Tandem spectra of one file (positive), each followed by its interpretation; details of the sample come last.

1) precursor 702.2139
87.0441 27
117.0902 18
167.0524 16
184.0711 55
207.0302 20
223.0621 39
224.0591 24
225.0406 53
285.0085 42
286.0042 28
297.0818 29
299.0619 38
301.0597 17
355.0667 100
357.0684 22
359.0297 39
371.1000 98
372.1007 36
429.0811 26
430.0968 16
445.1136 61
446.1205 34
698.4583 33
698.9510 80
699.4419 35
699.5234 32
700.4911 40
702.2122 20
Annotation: Fragments with one fitting formula: 87.0441 C4H7O2+. Retention time: 11.9 min.

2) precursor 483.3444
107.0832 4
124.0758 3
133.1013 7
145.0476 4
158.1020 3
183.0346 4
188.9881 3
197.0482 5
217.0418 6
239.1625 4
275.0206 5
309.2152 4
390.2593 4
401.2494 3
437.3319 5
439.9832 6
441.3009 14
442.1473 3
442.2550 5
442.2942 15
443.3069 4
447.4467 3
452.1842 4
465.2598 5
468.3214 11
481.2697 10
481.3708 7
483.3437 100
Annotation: Fragments with one fitting formula: 133.1013 C10H13+, 124.0758 C7H10NO+. Retention time: 11.9 min.

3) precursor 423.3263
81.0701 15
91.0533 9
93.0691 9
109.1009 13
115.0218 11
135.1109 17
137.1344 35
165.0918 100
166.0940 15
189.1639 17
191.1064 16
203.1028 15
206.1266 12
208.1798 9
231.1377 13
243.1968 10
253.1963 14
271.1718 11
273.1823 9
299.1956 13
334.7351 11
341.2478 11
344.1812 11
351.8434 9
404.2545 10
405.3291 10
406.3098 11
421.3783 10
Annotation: Best ion formula, uncertain: C29H43O2+. Retention time: 11.9 min.

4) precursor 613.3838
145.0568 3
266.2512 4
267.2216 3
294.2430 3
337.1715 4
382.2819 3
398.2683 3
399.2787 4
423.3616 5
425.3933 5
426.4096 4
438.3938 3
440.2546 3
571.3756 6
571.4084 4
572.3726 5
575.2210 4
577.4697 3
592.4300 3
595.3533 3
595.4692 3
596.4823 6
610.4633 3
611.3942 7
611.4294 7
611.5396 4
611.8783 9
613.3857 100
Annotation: Unknown. Retention time: 11.9 min.

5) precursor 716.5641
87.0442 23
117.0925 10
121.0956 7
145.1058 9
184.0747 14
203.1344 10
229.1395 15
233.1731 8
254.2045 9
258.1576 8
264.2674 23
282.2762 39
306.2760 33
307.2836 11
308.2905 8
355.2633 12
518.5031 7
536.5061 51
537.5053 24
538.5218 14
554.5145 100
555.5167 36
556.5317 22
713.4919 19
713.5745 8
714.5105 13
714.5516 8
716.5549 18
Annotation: Best ion formula, uncertain: C40H78NO9+. This scan alone may not settle the call. Retention time: 12.0 min.

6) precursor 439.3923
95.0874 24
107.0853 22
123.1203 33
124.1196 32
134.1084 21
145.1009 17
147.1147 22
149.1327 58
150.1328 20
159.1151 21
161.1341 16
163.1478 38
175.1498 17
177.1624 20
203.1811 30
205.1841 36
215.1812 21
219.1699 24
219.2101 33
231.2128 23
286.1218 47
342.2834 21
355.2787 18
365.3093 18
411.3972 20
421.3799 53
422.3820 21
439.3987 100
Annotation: Precursor loses H2O to 421.3799, CO to 411.3972. Fragments with one fitting formula: 163.1478 C12H19+, 149.1327 C11H17+, 145.1009 C11H13+, 107.0853 C8H11+. Retention time: 12.0 min.

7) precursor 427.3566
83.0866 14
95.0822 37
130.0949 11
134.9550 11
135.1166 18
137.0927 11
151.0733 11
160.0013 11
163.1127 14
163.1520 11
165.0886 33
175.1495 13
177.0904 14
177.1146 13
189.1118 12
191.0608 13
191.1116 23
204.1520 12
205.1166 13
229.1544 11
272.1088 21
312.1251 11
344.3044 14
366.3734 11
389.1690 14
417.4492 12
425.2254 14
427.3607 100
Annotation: Fragments with one fitting formula: 135.1166 C10H15+. Retention time: 12.2 min.

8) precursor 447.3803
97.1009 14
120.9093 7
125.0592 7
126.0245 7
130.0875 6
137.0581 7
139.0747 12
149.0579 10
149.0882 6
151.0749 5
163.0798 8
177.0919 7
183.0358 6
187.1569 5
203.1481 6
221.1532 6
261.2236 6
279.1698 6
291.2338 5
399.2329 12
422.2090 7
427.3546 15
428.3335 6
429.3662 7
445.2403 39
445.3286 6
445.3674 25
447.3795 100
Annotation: Fragments with one fitting formula: 97.1009 C7H13+. Retention time: 12.2 min.

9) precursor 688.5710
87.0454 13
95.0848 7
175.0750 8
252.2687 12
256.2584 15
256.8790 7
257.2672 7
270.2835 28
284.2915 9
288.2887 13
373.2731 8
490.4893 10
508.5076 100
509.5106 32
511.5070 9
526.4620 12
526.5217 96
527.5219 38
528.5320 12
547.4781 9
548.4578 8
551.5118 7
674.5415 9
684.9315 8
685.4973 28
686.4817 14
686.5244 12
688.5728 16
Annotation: Precursor loses C6H12O6 to 508.5076. Fragments with one fitting formula: 95.0848 C7H11+. Retention time: 12.2 min.

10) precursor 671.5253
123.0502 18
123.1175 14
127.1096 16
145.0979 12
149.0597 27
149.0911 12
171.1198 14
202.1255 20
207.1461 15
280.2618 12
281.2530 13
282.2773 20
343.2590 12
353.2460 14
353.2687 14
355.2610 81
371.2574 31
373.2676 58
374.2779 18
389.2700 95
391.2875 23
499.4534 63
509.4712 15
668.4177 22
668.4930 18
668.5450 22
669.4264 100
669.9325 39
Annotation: Best ion formula, uncertain: C42H71O6+. This scan alone may not settle the call. Retention time: 12.3 min.

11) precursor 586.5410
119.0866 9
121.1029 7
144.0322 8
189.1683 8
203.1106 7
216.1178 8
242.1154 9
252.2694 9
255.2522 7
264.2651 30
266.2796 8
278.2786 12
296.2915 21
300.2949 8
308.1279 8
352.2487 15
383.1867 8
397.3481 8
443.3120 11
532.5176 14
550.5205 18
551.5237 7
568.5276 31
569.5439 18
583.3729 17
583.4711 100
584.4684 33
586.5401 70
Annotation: Best ion formula, uncertain: C35H72NO5+. Some main peaks are unassigned, so the spectrum may be mixed. Retention time: 12.4 min.

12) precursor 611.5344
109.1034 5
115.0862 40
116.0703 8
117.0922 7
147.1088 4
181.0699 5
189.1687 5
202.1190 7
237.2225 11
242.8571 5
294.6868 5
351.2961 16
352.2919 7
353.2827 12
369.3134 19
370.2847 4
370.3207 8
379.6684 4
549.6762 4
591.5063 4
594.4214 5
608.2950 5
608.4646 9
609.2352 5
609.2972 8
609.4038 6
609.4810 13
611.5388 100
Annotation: Fragments with one fitting formula: 116.0703 C5H10NO2+, 115.0862 C5H11N2O+. Retention time: 12.4 min.

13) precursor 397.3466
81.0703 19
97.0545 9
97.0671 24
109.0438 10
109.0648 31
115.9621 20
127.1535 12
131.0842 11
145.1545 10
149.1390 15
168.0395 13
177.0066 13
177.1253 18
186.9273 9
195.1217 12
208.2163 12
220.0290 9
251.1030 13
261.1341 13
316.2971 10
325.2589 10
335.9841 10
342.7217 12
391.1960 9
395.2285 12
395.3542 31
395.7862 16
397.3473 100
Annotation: Fragments with one fitting formula: 168.0395 C6H6N3O3+, 149.1390 C5H17N4O+, 109.0648 C7H9O+, 81.0703 C6H9+. Retention time: 12.5 min.

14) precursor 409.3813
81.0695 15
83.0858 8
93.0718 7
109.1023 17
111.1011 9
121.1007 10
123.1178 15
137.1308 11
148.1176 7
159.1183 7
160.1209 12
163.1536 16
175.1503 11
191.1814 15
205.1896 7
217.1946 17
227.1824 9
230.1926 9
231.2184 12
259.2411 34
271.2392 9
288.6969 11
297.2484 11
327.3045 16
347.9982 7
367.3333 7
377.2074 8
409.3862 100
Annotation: Precursor loses C3H6 to 367.3333. Fragments with one fitting formula: 121.1007 C9H13+, 83.0858 C6H11+, 81.0695 C6H9+. Retention time: 12.5 min.

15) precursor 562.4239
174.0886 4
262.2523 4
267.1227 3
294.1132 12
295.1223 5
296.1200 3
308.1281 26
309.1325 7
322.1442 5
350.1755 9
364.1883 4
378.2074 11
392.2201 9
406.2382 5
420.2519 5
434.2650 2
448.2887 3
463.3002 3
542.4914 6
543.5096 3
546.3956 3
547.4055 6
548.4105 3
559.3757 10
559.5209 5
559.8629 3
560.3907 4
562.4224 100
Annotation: Best ion formula, uncertain: C37H56NO3+. Estimated probability 0.51. Retention time: 12.6 min.
Annotated peaks: 262.2523 C18H32N+; 294.1132 C18H16NO3+; 308.1281 C19H18NO3+; 322.1442 C20H20NO3+; 350.1755 C22H24NO3+; 364.1883 C23H26NO3+; 392.2201 C25H30NO3+; 406.2382 C26H32NO3+; 420.2519 C27H34NO3+; 562.4224 C37H56NO3+ precursor

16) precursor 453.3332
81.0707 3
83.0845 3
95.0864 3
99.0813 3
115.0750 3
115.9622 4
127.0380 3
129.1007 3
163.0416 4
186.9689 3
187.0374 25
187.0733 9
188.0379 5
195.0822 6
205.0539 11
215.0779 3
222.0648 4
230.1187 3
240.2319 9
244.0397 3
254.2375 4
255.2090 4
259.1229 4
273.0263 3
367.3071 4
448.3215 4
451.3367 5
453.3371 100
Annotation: Fragments with one fitting formula: 115.0750 C6H11O2+, 83.0845 C6H11+. Retention time: 12.6 min.

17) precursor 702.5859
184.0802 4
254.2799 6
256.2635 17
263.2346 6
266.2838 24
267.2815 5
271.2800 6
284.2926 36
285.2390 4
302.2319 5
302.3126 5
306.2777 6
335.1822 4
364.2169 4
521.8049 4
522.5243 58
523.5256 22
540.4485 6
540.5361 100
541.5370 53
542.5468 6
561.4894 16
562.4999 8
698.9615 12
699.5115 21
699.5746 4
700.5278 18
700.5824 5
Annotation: Probably HexCer 34:0;O2, C40H79NO8, as [M+H]+. Estimated probability 0.75. Retention time: 12.6 min.
Annotated peaks: 184.0802 C5H14NO6+; 256.2635 C16H34NO+; 266.2838 C18H36N+; 284.2926 C18H38NO+; 302.2319 C16H32NO4+; 306.2777 C20H36NO+; 522.5243 C34H68NO2+; 540.5361 C34H70NO3+; 542.5468 C34H72NO3+; 562.4999 C32H68NO6+

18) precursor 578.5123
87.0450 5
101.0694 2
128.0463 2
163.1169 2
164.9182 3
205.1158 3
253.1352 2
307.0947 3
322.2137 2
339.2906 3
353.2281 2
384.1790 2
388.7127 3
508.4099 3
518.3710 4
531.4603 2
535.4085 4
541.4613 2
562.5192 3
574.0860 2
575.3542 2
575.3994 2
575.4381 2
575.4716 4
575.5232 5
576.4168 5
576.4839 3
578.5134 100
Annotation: Composition C34H69NNaO4+; not identified further. This ion alone may not settle the call. Retention time: 12.9 min.

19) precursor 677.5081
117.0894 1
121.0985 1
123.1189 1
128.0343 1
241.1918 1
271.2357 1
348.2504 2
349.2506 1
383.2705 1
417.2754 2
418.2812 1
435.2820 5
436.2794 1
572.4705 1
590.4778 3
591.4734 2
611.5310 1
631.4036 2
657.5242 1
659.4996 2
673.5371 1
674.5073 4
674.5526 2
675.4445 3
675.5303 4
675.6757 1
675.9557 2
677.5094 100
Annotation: Composition C37H70N2NaO7+; not identified further. This ion alone may not settle the call. Retention time: 13.0 min.

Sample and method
Organism or sample type: Mus musculus
Acquired on: Bruker impact HD (Q-TOF)
Material: feces
Time: embryonic day 17.5
Dataset: Maternal and fetal metabolites during MIA (mouse) Streptomycin/control E17.5
Repository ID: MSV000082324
